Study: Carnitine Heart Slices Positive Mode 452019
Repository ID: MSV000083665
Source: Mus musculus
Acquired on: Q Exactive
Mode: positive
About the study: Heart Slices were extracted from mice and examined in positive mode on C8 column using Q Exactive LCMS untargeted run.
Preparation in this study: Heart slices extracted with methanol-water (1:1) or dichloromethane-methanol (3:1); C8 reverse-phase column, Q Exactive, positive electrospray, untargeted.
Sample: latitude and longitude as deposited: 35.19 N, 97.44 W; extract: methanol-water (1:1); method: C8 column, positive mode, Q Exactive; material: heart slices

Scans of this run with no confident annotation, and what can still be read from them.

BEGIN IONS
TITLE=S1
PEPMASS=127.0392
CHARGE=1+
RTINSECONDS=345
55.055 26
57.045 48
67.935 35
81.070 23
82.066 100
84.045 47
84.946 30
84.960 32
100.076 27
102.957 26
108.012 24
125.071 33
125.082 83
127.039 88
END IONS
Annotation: Fragments with one fitting formula: 57.045 C2H5N2+, 55.055 C4H7+.

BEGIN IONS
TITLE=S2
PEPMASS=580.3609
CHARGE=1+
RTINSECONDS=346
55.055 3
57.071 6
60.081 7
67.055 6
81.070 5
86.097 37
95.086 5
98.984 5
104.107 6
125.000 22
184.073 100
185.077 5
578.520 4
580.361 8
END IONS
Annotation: C28H55NO9P+; most likely C28H54NO9P as [M+H]+. No structure assigned. Class: Glycerophospholipids. Estimated probability 0.80.
Peak assignments: 57.071 C4H9+ | 60.081 C3H10N+ | 67.055 C5H7+ | 81.070 C6H9+ | 86.097 C5H12N+ | 95.086 C7H11+ | 98.984 H4O4P+ | 104.107 C5H14NO+ | 125.000 C2H6O4P+ | 184.073 C5H15NO4P+ | 580.361 C28H55NO9P+ precursor

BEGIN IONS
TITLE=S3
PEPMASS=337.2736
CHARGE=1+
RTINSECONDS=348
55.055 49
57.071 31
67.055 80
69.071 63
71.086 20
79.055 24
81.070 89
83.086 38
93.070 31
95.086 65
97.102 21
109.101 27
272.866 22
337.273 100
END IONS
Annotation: Fragments with one fitting formula: 109.101 C8H13+, 97.102 C7H13+, 95.086 C7H11+, 93.070 C7H9+, 83.086 C6H11+, 81.070 C6H9+, 79.055 C6H7+, 71.086 C5H11+, 69.071 C5H9+, 67.055 C5H7+, 57.071 C4H9+, 55.055 C4H7+.

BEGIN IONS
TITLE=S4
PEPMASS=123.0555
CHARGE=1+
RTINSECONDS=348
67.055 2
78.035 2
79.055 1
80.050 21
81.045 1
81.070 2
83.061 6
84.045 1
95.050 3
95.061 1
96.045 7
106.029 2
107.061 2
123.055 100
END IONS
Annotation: [M+H]+ of C6H6N2O; a weak lead is Nicotinamide, NC(=O)c1cccnc1 or something close to it. Class: Pyridines and derivatives. Estimated probability 0.66.
Possible structures for C6H6N2O [M+H]+ (probability): Nicotinamide, NC(=O)c1cccnc1, p=41% | other, p=59%
Peak assignments: 67.055 C5H7+ (loss of CN2O) | 78.035 C5H4N+ (loss of CH3NO) | 80.050 C5H6N+ (loss of HNCO) | 81.045 C4H5N2+ (loss of C2H2O) | 84.045 C4H6NO+ (loss of C2HN) | 95.061 C5H7N2+ (loss of CO) | 96.045 C5H6NO+ (loss of HCN) | 106.029 C6H4NO+ (loss of NH3) | 123.055 C6H7N2O+ precursor

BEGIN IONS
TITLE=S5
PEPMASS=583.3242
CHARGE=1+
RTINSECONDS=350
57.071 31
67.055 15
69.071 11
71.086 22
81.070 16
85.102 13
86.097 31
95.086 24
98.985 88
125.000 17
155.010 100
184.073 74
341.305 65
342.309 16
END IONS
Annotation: Fragments with one fitting formula: 95.086 C7H11+, 86.097 C5H12N+, 85.102 C6H13+, 81.070 C6H9+, 71.086 C5H11+, 69.071 C5H9+, 67.055 C5H7+, 57.071 C4H9+.

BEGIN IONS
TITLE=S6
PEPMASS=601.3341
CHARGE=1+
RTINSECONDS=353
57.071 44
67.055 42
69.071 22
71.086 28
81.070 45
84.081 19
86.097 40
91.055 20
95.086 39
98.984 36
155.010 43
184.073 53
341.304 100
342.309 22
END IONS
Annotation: Fragments with one fitting formula: 95.086 C7H11+, 91.055 C7H7+, 86.097 C5H12N+, 84.081 C5H10N+, 81.070 C6H9+, 71.086 C5H11+, 69.071 C5H9+, 67.055 C5H7+, 57.071 C4H9+.

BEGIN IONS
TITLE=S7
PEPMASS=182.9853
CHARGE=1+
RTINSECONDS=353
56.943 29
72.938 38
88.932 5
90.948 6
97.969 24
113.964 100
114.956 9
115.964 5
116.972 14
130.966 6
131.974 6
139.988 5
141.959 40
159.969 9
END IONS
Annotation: Likely inorganic or metal-containing ion. Estimated probability 0.80.

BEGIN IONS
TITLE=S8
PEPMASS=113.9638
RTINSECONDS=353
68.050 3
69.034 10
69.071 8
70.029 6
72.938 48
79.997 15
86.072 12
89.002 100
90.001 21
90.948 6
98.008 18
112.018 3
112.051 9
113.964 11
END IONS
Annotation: No confident match or formula.

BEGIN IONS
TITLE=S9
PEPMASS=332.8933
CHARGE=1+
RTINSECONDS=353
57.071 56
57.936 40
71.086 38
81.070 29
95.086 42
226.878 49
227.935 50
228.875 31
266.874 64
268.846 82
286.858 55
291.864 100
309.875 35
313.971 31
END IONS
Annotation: Likely inorganic or metal-containing ion. Estimated probability 0.80.

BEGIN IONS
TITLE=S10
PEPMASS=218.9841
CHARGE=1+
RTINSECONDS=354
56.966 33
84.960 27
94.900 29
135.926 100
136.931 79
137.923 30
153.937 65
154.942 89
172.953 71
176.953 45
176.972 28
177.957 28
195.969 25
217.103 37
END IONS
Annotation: Likely inorganic or metal-containing ion. Estimated probability 0.80.

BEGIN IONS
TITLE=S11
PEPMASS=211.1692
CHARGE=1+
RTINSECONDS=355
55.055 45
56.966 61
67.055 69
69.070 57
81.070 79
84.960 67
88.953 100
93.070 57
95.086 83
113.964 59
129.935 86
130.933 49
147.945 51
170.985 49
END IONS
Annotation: Fragments with one fitting formula: 95.086 C7H11+, 93.070 C7H9+, 81.070 C6H9+, 69.070 C5H9+, 67.055 C5H7+, 55.055 C4H7+.

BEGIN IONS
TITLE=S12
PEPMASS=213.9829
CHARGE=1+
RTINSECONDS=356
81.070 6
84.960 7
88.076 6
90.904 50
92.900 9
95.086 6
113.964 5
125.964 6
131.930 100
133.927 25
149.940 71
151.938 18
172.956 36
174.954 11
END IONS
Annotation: Likely inorganic or metal-containing ion. Estimated probability 0.80.

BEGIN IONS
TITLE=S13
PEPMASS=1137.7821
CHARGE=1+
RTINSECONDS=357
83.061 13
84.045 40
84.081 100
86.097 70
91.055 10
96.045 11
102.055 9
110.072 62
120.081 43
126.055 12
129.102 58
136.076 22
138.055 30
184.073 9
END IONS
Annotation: Fragments with one fitting formula: 120.081 C8H10N+, 110.072 C5H8N3+, 102.055 C4H8NO2+, 96.045 C5H6NO+, 91.055 C7H7+, 86.097 C5H12N+, 84.081 C5H10N+, 84.045 C4H6NO+, 83.061 C4H7N2+.

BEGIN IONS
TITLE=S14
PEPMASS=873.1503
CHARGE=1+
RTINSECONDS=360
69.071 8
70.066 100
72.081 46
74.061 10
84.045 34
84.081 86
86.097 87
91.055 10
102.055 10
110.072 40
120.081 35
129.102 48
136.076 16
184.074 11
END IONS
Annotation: Fragments with one fitting formula: 120.081 C8H10N+, 110.072 C5H8N3+, 102.055 C4H8NO2+, 91.055 C7H7+, 86.097 C5H12N+, 84.081 C5H10N+, 84.045 C4H6NO+, 74.061 C3H8NO+, 72.081 C4H10N+, 70.066 C4H8N+, 69.071 C5H9+.

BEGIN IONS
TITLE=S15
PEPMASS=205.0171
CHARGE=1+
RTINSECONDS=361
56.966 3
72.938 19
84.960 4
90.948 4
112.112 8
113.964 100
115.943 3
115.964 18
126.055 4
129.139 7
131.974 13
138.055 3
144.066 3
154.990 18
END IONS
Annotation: Likely iron adduct ion: FeC7H9N4+. Estimated probability 0.94.

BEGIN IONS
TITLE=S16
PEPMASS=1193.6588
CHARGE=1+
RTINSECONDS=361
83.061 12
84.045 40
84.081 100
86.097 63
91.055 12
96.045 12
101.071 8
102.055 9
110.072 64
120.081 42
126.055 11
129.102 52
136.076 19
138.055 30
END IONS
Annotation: Fragments with one fitting formula: 120.081 C8H10N+, 110.072 C5H8N3+, 102.055 C4H8NO2+, 101.071 C4H9N2O+, 96.045 C5H6NO+, 91.055 C7H7+, 86.097 C5H12N+, 84.081 C5H10N+, 84.045 C4H6NO+, 83.061 C4H7N2+.

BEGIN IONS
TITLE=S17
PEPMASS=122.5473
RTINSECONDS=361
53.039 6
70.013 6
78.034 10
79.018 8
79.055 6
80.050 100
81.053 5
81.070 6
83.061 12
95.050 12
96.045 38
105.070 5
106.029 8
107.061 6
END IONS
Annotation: No annotation.

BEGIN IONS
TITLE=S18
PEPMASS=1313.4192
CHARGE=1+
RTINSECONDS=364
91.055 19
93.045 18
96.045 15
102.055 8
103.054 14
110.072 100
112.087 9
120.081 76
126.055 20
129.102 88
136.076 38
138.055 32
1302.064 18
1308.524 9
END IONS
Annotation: Fragments with one fitting formula: 120.081 C8H10N+, 112.087 C5H10N3+, 110.072 C5H8N3+, 103.054 C8H7+, 102.055 C4H8NO2+, 96.045 C5H6NO+, 93.045 C5H5N2+, 91.055 C7H7+.

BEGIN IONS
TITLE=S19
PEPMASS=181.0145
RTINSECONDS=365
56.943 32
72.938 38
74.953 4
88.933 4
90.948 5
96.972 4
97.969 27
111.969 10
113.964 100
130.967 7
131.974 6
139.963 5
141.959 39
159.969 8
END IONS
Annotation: Likely inorganic or metal-containing ion. Estimated probability 0.80.

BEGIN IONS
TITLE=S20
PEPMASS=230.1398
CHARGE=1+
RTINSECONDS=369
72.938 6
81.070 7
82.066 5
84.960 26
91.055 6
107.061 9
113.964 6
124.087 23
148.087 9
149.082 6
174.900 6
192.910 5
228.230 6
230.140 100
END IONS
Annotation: Tentative composition C12H16N5+. Estimated probability 0.79.
Peak assignments: 81.070 C6H9+ (loss of C6H7N5) | 82.066 C5H8N+ (loss of C7H8N4) | 91.055 C7H7+ (loss of C5H9N5) | 107.061 C6H7N2+ (loss of C6H9N3) | 124.087 C6H10N3+ (loss of C6H6N2) | 148.087 C8H10N3+ (loss of C4H6N2) | 149.082 C7H9N4+ (loss of C5H7N) | 230.140 C12H16N5+ precursor

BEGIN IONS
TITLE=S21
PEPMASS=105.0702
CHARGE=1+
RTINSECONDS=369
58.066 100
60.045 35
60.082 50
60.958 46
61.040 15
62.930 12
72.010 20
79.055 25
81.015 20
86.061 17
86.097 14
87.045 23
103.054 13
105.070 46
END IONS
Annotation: Fragments with one fitting formula: 103.054 C8H7+, 79.055 C6H7+.

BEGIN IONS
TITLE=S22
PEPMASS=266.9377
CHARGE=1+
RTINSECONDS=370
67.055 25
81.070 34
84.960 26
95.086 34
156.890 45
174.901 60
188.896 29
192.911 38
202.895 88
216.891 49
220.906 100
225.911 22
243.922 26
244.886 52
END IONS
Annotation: Likely inorganic or metal-containing ion. Estimated probability 0.80.

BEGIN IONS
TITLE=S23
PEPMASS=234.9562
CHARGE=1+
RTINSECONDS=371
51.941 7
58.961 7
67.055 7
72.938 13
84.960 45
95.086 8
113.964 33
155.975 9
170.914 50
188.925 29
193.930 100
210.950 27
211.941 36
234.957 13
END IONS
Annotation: Likely inorganic or metal-containing ion. Estimated probability 0.80.

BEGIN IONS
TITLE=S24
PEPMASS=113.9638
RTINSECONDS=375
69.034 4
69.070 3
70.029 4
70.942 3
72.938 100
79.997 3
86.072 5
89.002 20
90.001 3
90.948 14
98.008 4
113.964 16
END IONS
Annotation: Likely inorganic or metal-containing ion. Estimated probability 0.80.

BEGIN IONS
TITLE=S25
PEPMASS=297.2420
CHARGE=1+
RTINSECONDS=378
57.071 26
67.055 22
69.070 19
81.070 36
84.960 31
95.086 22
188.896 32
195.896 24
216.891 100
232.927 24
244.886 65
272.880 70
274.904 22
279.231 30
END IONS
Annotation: Ion formula C18H33O3+; adduct and structure open. Much of the strong signal is not assigned to this ion.

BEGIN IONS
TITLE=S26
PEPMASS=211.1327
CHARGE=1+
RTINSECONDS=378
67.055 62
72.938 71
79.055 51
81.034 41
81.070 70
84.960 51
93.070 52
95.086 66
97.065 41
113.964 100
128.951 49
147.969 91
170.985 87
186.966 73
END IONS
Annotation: Tentative composition C12H19O3+. Estimated probability 0.72.
Peak assignments: 67.055 C5H7+ (loss of C7H12O3) | 79.055 C6H7+ (loss of C6H12O3) | 81.034 C5H5O+ (loss of C7H14O2) | 81.070 C6H9+ (loss of C6H10O3) | 93.070 C7H9+ (loss of C5H10O3) | 95.086 C7H11+ (loss of C5H8O3) | 97.065 C6H9O+ (loss of C6H10O2)

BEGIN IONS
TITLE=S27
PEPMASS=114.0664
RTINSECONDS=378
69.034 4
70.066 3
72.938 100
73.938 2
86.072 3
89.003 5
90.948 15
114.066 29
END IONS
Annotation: Tentative composition C4H8N3O+. Much of the strong signal is not assigned to this ion.

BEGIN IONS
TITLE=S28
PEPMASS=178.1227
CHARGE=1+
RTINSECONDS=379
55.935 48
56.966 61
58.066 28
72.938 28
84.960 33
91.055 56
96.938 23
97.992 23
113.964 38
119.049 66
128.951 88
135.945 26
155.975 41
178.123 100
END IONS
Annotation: Tentative composition C11H16NO+. A better scan would help confirm this. Much of the strong signal is not assigned to this ion.

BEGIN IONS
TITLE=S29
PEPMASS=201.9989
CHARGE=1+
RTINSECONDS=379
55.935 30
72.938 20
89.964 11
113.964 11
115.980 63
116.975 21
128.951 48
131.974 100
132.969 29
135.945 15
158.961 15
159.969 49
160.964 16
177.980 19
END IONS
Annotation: Likely inorganic or metal-containing ion. Estimated probability 0.80.
